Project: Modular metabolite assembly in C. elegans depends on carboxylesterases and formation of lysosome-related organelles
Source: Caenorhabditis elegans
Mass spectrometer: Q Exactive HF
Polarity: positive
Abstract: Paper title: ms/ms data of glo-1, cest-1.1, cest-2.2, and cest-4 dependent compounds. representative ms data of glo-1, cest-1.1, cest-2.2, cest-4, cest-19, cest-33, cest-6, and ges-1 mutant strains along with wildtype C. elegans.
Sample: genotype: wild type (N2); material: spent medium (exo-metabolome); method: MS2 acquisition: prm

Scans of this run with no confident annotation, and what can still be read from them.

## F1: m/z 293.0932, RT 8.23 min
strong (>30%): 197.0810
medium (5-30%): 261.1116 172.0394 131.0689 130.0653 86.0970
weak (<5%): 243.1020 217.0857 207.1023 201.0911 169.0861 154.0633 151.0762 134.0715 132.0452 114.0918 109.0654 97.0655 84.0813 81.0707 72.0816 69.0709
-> By mass alone: 130.0653 C9H8N+, 86.0970 C5H12N+.

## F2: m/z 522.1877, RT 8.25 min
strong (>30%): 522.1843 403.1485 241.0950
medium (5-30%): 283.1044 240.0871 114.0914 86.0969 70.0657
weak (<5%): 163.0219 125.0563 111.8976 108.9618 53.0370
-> By mass alone: 114.0914 C6H12NO+, 86.0969 C5H12N+, 70.0657 C4H8N+.

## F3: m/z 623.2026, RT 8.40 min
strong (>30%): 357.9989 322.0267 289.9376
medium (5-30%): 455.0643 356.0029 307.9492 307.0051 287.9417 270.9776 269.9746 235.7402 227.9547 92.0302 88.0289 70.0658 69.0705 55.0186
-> By mass alone: 70.0658 C4H8N+, 69.0705 C5H9+.

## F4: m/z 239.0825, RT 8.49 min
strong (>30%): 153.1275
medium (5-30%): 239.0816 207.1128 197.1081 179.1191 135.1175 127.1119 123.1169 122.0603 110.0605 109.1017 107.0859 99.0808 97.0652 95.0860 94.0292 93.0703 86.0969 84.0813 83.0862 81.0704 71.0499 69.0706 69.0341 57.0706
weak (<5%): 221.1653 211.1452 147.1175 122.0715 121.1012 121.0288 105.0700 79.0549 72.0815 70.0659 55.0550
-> By mass alone: 135.1175 C10H15+, 127.1119 C8H15O+, 123.1169 C9H15+, 109.1017 C8H13+, 107.0859 C8H11+, 99.0808 C6H11O+, 97.0652 C6H9O+, 95.0860 C7H11+, 94.0292 C5H4NO+, 93.0703 C7H9+, 86.0969 C5H12N+, 84.0813 C5H10N+, 83.0862 C6H11+, 81.0704 C6H9+, 71.0499 C4H7O+, 69.0706 C5H9+, 69.0341 C4H5O+, 57.0706 C4H9+.

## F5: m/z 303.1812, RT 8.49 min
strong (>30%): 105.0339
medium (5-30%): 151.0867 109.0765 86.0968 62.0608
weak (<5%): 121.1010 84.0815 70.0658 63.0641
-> Best ion formula, uncertain: C16H23N4O2+.
Annotated peaks: 151.0867: C8H11N2O+ | 109.0765: C6H9N2+ | 105.0339: C7H5O+ | 86.0968: C5H12N+ | 62.0608: C2H8NO+

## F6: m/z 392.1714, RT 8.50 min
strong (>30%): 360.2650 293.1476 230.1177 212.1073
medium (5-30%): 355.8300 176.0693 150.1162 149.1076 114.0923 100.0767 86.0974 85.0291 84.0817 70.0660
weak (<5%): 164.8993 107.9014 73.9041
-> By mass alone: 149.1076 C9H13N2+, 114.0923 C6H12NO+, 85.0291 C4H5O2+.

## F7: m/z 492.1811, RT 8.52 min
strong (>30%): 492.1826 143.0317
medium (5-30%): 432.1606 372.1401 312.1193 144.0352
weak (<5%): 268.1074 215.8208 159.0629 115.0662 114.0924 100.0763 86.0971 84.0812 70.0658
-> Neutral losses: C6H12O6 to 312.1193. By mass alone: 100.0763 C5H10NO+.

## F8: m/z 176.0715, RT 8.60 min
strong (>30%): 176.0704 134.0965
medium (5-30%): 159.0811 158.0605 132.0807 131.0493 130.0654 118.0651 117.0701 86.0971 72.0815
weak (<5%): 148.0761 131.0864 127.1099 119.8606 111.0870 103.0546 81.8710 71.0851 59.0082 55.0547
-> Neutral losses: H2O to 158.0605, CH3NO to 131.0493, CH2O2 to 130.0654. By mass alone: 132.0807 C9H10N+, 130.0654 C9H8N+, 118.0651 C8H8N+, 117.0701 C9H9+.

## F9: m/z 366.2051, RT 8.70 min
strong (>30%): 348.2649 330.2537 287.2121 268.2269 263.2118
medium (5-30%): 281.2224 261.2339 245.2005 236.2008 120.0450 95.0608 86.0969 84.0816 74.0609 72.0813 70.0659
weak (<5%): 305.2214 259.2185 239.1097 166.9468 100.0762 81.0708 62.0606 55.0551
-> By mass alone: 95.0608 C5H7N2+, 86.0969 C5H12N+, 84.0816 C5H10N+, 72.0813 C4H10N+, 70.0659 C4H8N+.

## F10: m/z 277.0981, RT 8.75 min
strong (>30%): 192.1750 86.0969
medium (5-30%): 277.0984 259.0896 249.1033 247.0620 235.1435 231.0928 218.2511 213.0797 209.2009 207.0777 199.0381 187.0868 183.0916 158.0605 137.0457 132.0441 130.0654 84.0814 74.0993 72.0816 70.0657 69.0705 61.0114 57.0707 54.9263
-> By mass alone: 130.0654 C9H8N+, 86.0969 C5H12N+, 84.0814 C5H10N+, 70.0657 C4H8N+, 69.0705 C5H9+.

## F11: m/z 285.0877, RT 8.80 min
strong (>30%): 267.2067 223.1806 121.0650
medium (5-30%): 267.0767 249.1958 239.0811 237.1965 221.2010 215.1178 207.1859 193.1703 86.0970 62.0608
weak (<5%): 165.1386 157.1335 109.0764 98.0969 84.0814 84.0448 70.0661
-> By mass alone: 121.0650 C8H9O+, 62.0608 C2H8NO+.

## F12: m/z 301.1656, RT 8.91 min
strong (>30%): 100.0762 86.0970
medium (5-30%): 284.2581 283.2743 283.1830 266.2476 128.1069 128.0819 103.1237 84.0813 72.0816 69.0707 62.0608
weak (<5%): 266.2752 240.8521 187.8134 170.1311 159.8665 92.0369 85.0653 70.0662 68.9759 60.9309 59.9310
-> Formula candidates: C16H21N4O2+, score 0.51. If right, neutral C16H20N4O2, [M+H]+. If C16H21N4O2+: fragments: 128.1069 C7H14NO+, 128.0819 C5H10N3O+, 103.1237 C5H15N2+, 100.0762 C5H10NO+, 86.0970 C5H12N+, 84.0813 C5H10N+, 72.0816 C4H10N+, 69.0707 C5H9+, 62.0608 C2H8NO+.

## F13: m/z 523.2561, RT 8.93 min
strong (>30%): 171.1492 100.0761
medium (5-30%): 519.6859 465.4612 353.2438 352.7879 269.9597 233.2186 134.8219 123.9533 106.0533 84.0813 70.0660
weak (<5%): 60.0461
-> By mass alone: 100.0761 C5H10NO+, 84.0813 C5H10N+.

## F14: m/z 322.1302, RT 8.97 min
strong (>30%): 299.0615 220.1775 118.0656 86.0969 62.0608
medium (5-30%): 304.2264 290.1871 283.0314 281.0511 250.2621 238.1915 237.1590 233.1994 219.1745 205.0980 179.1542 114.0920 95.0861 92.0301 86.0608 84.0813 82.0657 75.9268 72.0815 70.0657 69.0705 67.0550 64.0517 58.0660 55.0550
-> By mass alone: 118.0656 C8H8N+, 114.0920 C6H12NO+, 95.0861 C7H11+, 86.0969 C5H12N+, 86.0608 C4H8NO+, 84.0813 C5H10N+, 82.0657 C5H8N+, 72.0815 C4H10N+, 70.0657 C4H8N+, 69.0705 C5H9+, 67.0550 C5H7+, 62.0608 C2H8NO+.

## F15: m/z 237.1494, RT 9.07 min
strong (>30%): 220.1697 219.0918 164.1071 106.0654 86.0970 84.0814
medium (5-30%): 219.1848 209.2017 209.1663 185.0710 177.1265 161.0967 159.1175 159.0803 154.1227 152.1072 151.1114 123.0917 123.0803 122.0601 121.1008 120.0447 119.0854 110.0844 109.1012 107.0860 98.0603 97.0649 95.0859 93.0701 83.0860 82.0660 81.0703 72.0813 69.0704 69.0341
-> By mass alone: 159.1175 C12H15+, 119.0854 C9H11+, 109.1012 C8H13+, 107.0860 C8H11+, 97.0649 C6H9O+, 95.0859 C7H11+, 93.0701 C7H9+, 86.0970 C5H12N+, 84.0814 C5H10N+, 83.0860 C6H11+, 81.0703 C6H9+, 72.0813 C4H10N+, 69.0704 C5H9+, 69.0341 C4H5O+.
